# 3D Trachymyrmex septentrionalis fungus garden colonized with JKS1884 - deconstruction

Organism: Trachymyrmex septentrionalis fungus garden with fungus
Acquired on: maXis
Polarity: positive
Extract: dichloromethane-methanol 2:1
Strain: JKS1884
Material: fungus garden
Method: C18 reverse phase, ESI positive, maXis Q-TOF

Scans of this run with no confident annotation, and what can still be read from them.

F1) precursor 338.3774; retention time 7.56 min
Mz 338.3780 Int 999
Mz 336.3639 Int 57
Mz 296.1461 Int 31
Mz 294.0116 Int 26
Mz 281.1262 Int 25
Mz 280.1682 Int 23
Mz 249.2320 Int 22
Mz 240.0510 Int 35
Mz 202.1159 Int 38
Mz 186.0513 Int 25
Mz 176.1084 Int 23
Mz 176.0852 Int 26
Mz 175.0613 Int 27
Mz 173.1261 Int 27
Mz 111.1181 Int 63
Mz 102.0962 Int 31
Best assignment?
Ion formula probably C23H48N+. This scan alone may not settle the call.

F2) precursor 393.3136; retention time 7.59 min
Mz 375.3063 Int 360 <C28H39+ (H2O lost)>
Mz 306.2272 Int 195
Mz 305.2230 Int 284
Mz 291.2096 Int 193 <C22H27+ (C6H14O lost)>
Mz 268.1761 Int 192
Mz 267.1754 Int 625 <C19H23O+ (C9H18 lost)>
Mz 253.1570 Int 167
Mz 251.1781 Int 373 <C19H23+ (C9H18O lost)>
Mz 250.1649 Int 169
Mz 249.1645 Int 719 <C19H21+ (C9H20O lost)>
Mz 241.1575 Int 819 <C17H21O+ (C11H20 lost)>
Mz 239.1422 Int 260 <C17H19O+ (C11H22 lost)>
Mz 237.1629 Int 221 <C18H21+ (C10H20O lost)>
Mz 235.1494 Int 264 <C18H19+ (C10H22O lost)>
Mz 234.1410 Int 170 <C18H18+•>
Mz 229.1567 Int 177
Mz 227.1428 Int 999 <C16H19O+ (C12H22 lost)>
Mz 223.1488 Int 703 <C17H19+ (C11H22O lost)>
Mz 222.1390 Int 157
Mz 221.1324 Int 749 <C17H17+ (C11H24O lost)>
Mz 215.1424 Int 384 <C15H19O+ (C13H22 lost)>
Mz 213.1247 Int 200
Mz 211.1484 Int 530 <C16H19+ (C12H22O lost)>
Mz 209.1325 Int 954 <C16H17+ (C12H24O lost)>
Mz 207.1175 Int 217 <C16H15+ (C12H26O lost)>
Mz 197.1324 Int 588 <C15H17+ (C13H24O lost)>
Mz 196.1238 Int 236 <C15H16+•>
Mz 195.1164 Int 440 <C15H15+ (C13H26O lost)>
Mz 194.1082 Int 175 <C15H14+•>
Mz 185.1329 Int 151 <C14H17+>
Mz 183.1180 Int 314
Mz 169.0990 Int 169
Mz 157.1021 Int 363 <C12H13+>
Mz 155.0894 Int 185
Mz 123.1184 Int 946
Mz 95.0877 Int 160
What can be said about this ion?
Ion formula probably C28H41O+. Estimated probability 0.80.

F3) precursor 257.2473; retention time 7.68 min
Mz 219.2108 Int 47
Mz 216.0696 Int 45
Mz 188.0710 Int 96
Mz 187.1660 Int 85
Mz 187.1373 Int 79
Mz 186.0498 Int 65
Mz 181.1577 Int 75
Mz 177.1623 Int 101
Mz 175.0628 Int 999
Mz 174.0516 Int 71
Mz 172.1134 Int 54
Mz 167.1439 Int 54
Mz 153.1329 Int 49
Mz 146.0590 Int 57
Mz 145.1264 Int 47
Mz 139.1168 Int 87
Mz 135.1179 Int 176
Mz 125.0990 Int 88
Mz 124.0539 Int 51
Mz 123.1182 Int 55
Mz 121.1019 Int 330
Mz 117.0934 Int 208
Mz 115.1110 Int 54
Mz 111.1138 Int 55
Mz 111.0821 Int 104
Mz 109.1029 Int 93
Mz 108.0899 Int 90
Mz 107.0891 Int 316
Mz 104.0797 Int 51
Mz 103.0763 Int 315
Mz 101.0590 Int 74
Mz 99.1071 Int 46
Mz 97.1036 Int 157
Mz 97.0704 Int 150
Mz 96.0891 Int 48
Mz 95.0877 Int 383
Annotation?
Ion formula probably C16H33O2+. Much of the strong signal is not assigned to this ion.

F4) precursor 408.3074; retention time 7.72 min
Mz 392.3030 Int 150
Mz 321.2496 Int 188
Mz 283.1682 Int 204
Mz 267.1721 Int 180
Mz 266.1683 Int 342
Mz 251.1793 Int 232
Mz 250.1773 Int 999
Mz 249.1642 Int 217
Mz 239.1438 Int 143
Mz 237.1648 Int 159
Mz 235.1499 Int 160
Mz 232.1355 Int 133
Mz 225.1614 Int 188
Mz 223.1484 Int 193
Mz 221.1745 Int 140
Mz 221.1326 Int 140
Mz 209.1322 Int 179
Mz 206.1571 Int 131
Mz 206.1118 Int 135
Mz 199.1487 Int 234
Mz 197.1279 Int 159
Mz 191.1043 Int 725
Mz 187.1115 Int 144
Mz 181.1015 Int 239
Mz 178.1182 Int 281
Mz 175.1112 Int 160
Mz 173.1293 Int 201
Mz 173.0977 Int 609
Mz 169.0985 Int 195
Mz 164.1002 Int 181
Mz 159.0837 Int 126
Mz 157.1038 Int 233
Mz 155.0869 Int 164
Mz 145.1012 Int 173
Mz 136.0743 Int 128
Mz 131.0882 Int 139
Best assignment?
Ion formula probably C22H43NNaO4+. This scan alone may not settle the call.

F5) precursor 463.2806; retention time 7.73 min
Mz 463.2811 Int 999 <C28H40NaO4+ (precursor)>
Mz 373.2405 Int 16
Mz 357.2278 Int 10
Mz 356.2271 Int 102
Mz 355.2245 Int 484 <C21H32NaO3+ (C7H8O lost)>
Mz 131.0472 Int 13
What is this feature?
Ion C28H40NaO4+, likely [M+Na]+ of C28H40O4; structure open. Estimated probability 0.76.
Possible structures for C28H40O4 [M+Na]+ (probability): Jiangxienone, CC(C)C(C)C=CC(C)C1CCC2C(=CC(=O)OC3(C)CCC=CC3=O)C(=O)CCC21C (0.48) | not listed (0.52)

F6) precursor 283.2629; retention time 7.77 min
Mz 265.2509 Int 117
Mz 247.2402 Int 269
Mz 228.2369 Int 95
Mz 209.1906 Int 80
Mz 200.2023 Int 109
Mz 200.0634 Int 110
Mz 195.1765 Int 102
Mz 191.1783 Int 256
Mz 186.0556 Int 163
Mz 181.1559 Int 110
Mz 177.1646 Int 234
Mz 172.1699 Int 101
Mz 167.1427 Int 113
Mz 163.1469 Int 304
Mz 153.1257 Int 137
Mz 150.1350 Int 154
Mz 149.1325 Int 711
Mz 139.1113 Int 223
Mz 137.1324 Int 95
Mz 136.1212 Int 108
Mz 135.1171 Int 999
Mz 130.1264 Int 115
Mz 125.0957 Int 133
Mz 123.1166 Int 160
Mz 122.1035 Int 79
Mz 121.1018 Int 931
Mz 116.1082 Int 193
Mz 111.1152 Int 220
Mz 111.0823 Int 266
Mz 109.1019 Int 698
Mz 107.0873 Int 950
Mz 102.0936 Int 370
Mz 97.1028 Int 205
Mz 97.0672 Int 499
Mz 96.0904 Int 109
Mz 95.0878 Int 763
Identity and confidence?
Ion formula probably C18H35O2+. This scan alone may not settle the call. Much of the strong signal is not assigned to this ion.

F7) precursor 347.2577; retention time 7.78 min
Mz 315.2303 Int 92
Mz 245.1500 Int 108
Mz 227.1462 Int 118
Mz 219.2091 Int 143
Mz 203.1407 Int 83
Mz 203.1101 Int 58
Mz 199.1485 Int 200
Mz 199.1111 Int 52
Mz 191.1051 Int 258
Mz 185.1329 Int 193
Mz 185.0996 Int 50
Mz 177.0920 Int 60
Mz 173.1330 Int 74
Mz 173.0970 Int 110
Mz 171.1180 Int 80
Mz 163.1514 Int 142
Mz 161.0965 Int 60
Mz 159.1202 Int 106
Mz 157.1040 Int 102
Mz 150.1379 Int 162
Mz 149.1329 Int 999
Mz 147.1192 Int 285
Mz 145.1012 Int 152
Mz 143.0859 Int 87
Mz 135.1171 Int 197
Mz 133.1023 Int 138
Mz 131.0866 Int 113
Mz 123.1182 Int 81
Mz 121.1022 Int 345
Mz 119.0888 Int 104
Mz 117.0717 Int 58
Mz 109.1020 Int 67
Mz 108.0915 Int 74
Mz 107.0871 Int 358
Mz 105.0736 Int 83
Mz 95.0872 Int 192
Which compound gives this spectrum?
Ion C22H35O3+, likely [M+H]+ of C22H34O3; structure open.

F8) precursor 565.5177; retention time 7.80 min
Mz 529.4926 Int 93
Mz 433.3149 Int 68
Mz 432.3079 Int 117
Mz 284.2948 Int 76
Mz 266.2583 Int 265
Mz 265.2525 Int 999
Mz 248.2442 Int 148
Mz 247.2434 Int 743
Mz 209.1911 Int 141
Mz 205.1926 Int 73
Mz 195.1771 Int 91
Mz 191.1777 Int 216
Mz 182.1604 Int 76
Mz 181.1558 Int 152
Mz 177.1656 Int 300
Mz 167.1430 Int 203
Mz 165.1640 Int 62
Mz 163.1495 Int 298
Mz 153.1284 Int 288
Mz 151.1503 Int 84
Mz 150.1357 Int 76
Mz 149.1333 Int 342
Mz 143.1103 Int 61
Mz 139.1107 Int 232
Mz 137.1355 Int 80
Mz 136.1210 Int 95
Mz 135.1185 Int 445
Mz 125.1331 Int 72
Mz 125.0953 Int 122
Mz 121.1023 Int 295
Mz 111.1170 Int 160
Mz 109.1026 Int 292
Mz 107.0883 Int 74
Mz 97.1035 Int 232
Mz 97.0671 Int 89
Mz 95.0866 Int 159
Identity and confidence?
Composition C36H69O4+; not identified further. This scan alone may not settle the call.
